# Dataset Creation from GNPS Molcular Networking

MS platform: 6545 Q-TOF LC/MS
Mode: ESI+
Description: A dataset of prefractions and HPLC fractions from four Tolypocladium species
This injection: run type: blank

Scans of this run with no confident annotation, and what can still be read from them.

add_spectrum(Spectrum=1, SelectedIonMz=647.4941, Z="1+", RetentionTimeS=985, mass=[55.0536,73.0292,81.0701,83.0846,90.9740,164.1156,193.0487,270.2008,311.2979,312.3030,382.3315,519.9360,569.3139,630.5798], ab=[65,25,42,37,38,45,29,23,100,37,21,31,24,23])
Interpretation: Tentative composition C36H68N2NaO6+. This scan alone may not settle the call. Estimated probability 0.71.
Assigned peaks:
- 382.3315: C23H44NO3+
- 193.0487: C10H9O4+
- 83.0846: C6H11+
- 81.0701: C6H9+
- 73.0292: C3H5O2+
- 55.0536: C4H7+

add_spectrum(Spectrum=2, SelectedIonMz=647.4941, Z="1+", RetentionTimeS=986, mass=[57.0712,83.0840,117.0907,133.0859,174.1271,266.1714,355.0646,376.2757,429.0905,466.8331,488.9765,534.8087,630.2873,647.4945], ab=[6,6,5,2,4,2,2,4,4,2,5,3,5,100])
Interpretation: Tentative composition C36H68N2NaO6+. This scan alone may not settle the call.

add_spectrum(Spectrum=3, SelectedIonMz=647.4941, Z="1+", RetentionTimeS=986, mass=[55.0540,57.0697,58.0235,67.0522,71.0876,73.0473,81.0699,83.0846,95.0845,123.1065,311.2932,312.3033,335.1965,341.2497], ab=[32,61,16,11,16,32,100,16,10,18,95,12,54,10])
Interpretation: C36H68N2NaO6+; most likely C36H68N2O6 as [M+Na]+. No structure assigned. This scan alone may not settle the call. Estimated probability 0.71.
Assigned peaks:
- 311.2932: C20H39O2+
- 95.0845: C7H11+
- 83.0846: C6H11+
- 81.0699: C6H9+
- 57.0697: C4H9+
- 55.0540: C4H7+

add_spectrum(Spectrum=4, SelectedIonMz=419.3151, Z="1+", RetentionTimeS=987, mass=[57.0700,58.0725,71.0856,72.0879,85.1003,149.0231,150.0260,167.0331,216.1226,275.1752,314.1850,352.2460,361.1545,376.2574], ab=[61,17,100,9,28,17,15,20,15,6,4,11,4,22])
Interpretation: [M+H]+ of C26H42O4; a weak lead is Diisononyl phthalate, CC(C)CCCCCCOC(=O)c1ccccc1C(=O)OCCCCCCC(C)C or something close to it. Likely class: Benzene and substituted derivatives. Estimated probability 0.67.
Ranked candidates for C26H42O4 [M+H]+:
- 0.18 Diisononyl phthalate, CC(C)CCCCCCOC(=O)c1ccccc1C(=O)OCCCCCCC(C)C
- 0.09 Bis(3,5,5-trimethylhexyl) phthalate, CC(CCOC(=O)c1ccccc1C(=O)OCCC(C)CC(C)(C)C)CC(C)(C)C
- 0.06 CC(C)CCCCCCCOC(=O)c1ccccc1C(=O)OCCCCCC(C)C
- 0.03 Dinonyl phthalate, CCCCCCCCCOC(=O)c1ccccc1C(=O)OCCCCCCCCC
- 0.03 bis(2,6-dimethylheptyl) benzene-1,2-dicarboxylate, CC(C)CCCC(C)COC(=O)c1ccccc1C(=O)OCC(C)CCCC(C)C
- 0.61 not listed
Assigned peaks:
- 167.0331: C8H7O4+
- 149.0231: C8H5O3+
- 85.1003: C6H13+
- 71.0856: C5H11+
- 57.0700: C4H9+

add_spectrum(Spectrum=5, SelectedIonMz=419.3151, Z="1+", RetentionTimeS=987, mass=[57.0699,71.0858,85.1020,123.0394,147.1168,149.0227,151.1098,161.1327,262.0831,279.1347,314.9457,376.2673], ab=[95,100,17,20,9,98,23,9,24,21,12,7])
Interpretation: Formula candidates: C26H43O4+ (62% of fragment height). Top candidate: [M+H]+ of C26H42O4. If C26H43O4+: peaks explained: 161.1327 C12H17+, 149.0227 C8H5O3+, 147.1168 C11H15+, 85.1020 C6H13+, 71.0858 C5H11+, 57.0699 C4H9+. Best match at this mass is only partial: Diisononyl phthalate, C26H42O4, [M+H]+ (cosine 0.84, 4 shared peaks).

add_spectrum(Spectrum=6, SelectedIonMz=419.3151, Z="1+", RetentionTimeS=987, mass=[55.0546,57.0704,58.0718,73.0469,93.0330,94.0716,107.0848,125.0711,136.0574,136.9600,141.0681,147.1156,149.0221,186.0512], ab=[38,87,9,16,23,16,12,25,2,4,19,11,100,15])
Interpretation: C26H43O4+; most likely C26H42O4 as [M+H]+. No structure assigned.

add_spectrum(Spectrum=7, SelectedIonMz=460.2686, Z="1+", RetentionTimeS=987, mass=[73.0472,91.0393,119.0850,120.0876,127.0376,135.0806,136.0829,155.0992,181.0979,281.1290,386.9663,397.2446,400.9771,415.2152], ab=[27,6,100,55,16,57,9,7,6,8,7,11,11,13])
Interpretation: Ion formula C26H38NO6+; adduct and structure open. This scan alone may not settle the call. Estimated probability 0.91.
Assigned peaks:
- 397.2446: C21H35NO6+•
- 135.0806: C9H11O+
- 119.0850: C9H11+
- 91.0393: C3H7O3+

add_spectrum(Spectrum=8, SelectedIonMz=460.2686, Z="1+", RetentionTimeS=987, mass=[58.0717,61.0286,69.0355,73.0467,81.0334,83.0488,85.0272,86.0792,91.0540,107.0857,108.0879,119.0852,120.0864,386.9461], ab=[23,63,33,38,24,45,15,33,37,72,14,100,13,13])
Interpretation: Ion formula C26H38NO6+; adduct and structure open. This scan alone may not settle the call. Estimated probability 0.91.
Assigned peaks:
- 119.0852: C9H11+
- 107.0857: C8H11+
- 91.0540: C7H7+
- 83.0488: C5H7O+
- 81.0334: C5H5O+
- 61.0286: C2H5O2+

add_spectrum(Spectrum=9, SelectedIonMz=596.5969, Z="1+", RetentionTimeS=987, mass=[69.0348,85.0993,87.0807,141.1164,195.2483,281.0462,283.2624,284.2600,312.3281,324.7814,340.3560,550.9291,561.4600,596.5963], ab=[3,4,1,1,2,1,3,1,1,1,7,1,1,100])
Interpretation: Ion formula C38H78NO3+; adduct and structure open.

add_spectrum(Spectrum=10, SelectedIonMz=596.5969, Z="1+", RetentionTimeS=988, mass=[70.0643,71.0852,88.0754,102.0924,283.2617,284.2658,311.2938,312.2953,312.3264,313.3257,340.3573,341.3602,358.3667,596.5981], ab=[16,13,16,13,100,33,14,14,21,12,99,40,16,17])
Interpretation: Tentative composition C38H78NO3+. Estimated probability 0.59.
Assigned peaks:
- 596.5981: C38H78NO3+ (precursor)
- 358.3667: C22H48NO2+
- 340.3573: C22H46NO+
- 312.3264: C20H42NO+
- 311.2938: C20H39O2+
- 283.2617: C18H35O2+
- 88.0754: C4H10NO+
- 71.0852: C5H11+
- 70.0643: C4H8N+

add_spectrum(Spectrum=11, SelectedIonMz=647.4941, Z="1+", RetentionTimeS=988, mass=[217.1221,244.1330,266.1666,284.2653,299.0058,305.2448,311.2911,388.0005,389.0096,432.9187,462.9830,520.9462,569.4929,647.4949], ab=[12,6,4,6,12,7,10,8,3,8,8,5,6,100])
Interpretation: Tentative composition C36H68N2NaO6+. This scan alone may not settle the call.

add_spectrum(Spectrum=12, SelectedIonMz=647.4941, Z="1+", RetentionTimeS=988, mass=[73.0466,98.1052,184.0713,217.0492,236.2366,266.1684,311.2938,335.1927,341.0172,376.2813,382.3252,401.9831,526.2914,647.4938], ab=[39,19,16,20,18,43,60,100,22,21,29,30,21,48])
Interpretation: Tentative composition C36H68N2NaO6+. This scan alone may not settle the call.

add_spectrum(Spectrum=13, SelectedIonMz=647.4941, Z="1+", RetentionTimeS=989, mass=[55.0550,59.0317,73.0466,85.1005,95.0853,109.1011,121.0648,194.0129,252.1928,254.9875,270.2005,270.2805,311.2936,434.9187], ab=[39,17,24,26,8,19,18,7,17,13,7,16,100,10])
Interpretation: C36H68N2NaO6+; most likely C36H68N2O6 as [M+Na]+. No structure assigned. This scan alone may not settle the call. Estimated probability 0.73.
Assigned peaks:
- 311.2936: C20H39O2+
- 270.2805: C17H36NO+
- 252.1928: C13H27NNaO2+
- 121.0648: C8H9O+
- 109.1011: C8H13+
- 95.0853: C7H11+
- 85.1005: C6H13+
- 55.0550: C4H7+

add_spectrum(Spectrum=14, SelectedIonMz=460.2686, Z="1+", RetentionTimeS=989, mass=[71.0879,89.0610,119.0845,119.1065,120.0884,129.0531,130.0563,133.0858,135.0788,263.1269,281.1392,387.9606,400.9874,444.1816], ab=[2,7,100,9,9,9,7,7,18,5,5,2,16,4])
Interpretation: Ion formula C26H38NO6+; adduct and structure open. This scan alone may not settle the call. Estimated probability 0.91.
Assigned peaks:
- 281.1392: C15H21O5+
- 263.1269: C15H19O4+
- 119.1065: C6H15O2+
- 119.0845: C9H11+

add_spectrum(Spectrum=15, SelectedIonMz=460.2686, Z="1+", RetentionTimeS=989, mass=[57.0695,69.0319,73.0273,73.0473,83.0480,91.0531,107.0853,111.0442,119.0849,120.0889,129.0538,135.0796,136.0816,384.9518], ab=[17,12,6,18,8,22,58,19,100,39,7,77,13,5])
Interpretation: Tentative composition C26H38NO6+. This scan alone may not settle the call. Estimated probability 0.89.
Assigned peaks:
- 135.0796: C9H11O+
- 129.0538: C6H9O3+
- 119.0849: C9H11+
- 111.0442: C6H7O2+
- 107.0853: C8H11+
- 91.0531: C7H7+
- 83.0480: C5H7O+
- 57.0695: C4H9+

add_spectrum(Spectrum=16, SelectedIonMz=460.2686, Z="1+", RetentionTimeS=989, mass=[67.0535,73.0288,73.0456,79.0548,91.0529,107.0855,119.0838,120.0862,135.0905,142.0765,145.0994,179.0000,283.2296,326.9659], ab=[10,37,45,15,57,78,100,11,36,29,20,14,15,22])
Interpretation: Tentative composition C26H38NO6+. This scan alone may not settle the call.

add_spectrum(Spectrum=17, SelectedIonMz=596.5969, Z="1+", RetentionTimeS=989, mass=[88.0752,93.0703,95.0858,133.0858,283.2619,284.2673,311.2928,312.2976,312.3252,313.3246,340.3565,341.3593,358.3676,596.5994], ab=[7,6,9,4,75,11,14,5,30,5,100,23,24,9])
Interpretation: Tentative composition C38H78NO3+. Estimated probability 0.59.
Assigned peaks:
- 596.5994: C38H78NO3+ (precursor)
- 358.3676: C22H48NO2+
- 340.3565: C22H46NO+
- 312.3252: C20H42NO+
- 311.2928: C20H39O2+
- 283.2619: C18H35O2+
- 95.0858: C7H11+
- 93.0703: C7H9+
- 88.0752: C4H10NO+

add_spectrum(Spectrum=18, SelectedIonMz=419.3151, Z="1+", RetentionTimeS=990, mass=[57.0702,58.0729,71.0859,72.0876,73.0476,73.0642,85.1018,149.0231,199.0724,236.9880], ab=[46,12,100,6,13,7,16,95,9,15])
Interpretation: Formula candidates: C26H43O4+ (65% of fragment height). Top candidate: [M+H]+ of C26H42O4. If C26H43O4+: fragment formulas: 149.0231 C8H5O3+, 85.1018 C6H13+, 73.0642 C4H9O+, 71.0859 C5H11+, 57.0702 C4H9+. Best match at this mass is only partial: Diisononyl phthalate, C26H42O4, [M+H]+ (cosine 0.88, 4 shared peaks).

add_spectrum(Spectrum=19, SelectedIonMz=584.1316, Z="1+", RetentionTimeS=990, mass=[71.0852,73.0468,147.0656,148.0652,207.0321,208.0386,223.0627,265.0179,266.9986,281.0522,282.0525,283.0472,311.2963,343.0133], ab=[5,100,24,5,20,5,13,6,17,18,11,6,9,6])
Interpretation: Reads as siloxane background ion. Estimated probability 0.95.

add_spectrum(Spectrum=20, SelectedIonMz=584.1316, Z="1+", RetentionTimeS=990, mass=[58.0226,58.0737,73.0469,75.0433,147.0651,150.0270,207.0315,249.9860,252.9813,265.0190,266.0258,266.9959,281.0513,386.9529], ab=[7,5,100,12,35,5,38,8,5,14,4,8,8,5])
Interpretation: Reads as siloxane background ion. This scan alone may not settle the call. Estimated probability 0.93.

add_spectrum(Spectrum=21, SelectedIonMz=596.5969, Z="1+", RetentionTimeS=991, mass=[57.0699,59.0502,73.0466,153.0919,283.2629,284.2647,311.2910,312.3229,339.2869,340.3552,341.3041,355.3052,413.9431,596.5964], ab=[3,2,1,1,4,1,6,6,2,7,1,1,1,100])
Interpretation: Ion formula C38H78NO3+; adduct and structure open. This scan alone may not settle the call.

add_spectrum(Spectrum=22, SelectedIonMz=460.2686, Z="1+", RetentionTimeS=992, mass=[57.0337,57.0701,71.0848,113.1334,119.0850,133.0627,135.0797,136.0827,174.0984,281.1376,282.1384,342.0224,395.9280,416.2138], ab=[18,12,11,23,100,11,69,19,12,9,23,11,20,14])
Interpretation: Tentative composition C26H38NO6+. Estimated probability 0.55.
Assigned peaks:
- 281.1376: C15H21O5+
- 135.0797: C9H11O+
- 119.0850: C9H11+
- 71.0848: C5H11+
- 57.0701: C4H9+
- 57.0337: C3H5O+

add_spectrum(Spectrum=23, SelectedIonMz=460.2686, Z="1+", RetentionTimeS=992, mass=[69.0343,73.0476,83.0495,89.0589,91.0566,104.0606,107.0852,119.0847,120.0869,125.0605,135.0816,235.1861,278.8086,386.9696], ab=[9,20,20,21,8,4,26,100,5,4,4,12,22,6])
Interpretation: Tentative composition C26H38NO6+. This scan alone may not settle the call. Estimated probability 0.87.
Assigned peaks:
- 119.0847: C9H11+
- 107.0852: C8H11+
- 83.0495: C5H7O+
- 69.0343: C4H5O+

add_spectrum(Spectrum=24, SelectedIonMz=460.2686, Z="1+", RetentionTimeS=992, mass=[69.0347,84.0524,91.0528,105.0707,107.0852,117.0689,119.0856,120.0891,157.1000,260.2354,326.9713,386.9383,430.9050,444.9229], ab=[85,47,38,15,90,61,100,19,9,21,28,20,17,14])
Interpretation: Tentative composition C26H38NO6+. This scan alone may not settle the call. Estimated probability 0.89.
Assigned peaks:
- 260.2354: C18H30N+
- 157.1000: C12H13+
- 119.0856: C9H11+
- 117.0689: C9H9+
- 107.0852: C8H11+
- 105.0707: C8H9+

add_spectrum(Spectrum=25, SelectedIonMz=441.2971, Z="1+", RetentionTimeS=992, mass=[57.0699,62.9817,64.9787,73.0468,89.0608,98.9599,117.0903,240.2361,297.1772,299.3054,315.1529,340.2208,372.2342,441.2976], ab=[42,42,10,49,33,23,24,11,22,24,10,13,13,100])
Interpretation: Tentative composition C26H42NaO4+. Some main peaks are unassigned, so the spectrum may be mixed.

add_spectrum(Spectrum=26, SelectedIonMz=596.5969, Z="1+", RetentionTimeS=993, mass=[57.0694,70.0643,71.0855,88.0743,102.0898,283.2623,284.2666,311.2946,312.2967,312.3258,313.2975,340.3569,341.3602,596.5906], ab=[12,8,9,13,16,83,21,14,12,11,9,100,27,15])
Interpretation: Tentative composition C38H78NO3+. Estimated probability 0.59.
Assigned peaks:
- 596.5906: C38H78NO3+ (precursor)
- 340.3569: C22H46NO+
- 312.3258: C20H42NO+
- 311.2946: C20H39O2+
- 283.2623: C18H35O2+
- 71.0855: C5H11+
- 70.0643: C4H8N+
- 57.0694: C4H9+

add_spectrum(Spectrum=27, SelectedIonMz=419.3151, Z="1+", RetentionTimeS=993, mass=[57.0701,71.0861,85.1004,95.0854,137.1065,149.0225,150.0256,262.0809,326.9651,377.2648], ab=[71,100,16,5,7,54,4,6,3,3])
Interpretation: Formula candidates: C26H43O4+ (76% of fragment height). Top candidate: [M+H]+ of C26H42O4. If C26H43O4+: main product ions: 149.0225 C8H5O3+, 95.0854 C7H11+, 85.1004 C6H13+, 71.0861 C5H11+, 57.0701 C4H9+. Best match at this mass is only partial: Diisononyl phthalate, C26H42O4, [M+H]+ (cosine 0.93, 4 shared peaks).

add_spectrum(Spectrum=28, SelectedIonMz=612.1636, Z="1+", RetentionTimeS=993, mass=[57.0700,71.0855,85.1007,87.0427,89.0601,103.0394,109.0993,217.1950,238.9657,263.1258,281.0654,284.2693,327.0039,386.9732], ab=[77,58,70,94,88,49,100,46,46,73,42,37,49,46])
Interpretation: Low-mass fragments fit 103.0394 C4H7O3+, 89.0601 C4H9O2+, 85.1007 C6H13+, 71.0855 C5H11+, 57.0700 C4H9+. Possible markers: 89.0601 (polyethylene glycol unit). No confident formula. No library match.

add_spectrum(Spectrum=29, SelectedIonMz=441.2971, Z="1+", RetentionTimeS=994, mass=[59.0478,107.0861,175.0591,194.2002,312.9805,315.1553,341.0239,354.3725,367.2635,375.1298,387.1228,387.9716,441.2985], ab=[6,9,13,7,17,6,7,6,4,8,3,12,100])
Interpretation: Tentative composition C26H42NaO4+. This scan alone may not settle the call.
